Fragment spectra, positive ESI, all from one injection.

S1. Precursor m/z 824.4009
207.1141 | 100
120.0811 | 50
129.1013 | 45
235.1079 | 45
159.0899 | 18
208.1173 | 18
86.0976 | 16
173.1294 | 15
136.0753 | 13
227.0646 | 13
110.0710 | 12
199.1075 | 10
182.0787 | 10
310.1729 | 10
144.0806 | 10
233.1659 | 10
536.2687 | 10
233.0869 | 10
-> Fragments with one fitting formula: 144.0806 C10H10N+, 120.0811 C8H10N+, 86.0976 C5H12N+. It comes off at 5.5 min.

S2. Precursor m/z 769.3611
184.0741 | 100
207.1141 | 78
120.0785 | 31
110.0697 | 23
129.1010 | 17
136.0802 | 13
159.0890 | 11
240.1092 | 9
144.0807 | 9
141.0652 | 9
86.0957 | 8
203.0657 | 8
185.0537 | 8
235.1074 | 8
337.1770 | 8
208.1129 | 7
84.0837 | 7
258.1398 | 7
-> Fragments with one fitting formula: 144.0807 C10H10N+, 86.0957 C5H12N+. It comes off at 5.8 min.

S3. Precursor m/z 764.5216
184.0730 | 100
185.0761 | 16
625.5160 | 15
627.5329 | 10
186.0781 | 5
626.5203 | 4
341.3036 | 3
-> Tentative composition C43H75NO8P+. It comes off at 9.6 min.

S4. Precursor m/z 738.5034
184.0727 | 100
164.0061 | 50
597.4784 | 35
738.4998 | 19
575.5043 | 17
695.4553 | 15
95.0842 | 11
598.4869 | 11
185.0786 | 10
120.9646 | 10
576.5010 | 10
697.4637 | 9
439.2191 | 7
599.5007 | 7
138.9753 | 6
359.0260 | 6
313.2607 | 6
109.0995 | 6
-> Neutral losses: C2H8NO4P to 597.4784. Tentative composition C39H74NNaO8P+. It comes off at 10.4 min.

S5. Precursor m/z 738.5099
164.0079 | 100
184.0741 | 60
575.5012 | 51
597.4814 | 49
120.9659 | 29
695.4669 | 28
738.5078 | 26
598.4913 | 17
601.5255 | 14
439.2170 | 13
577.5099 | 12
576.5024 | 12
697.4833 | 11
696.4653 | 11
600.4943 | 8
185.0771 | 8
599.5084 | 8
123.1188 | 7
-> Neutral losses: C3H6 to 696.4653. C39H74NNaO8P+; most likely C39H74NO8P as [M+Na]+. No structure assigned. It comes off at 12.1 min.

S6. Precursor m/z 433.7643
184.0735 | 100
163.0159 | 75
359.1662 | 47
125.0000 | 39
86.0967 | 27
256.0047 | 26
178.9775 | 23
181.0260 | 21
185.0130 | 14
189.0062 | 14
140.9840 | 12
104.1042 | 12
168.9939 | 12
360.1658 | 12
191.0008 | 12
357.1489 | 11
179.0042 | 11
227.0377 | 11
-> Fragments with one fitting formula: 86.0967 C5H12N+. It comes off at 12.2 min.

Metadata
MS platform: maXis
Study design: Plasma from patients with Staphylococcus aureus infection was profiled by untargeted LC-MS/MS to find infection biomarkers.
This injection: run type: blank
Study: S aureus infection biomarkers
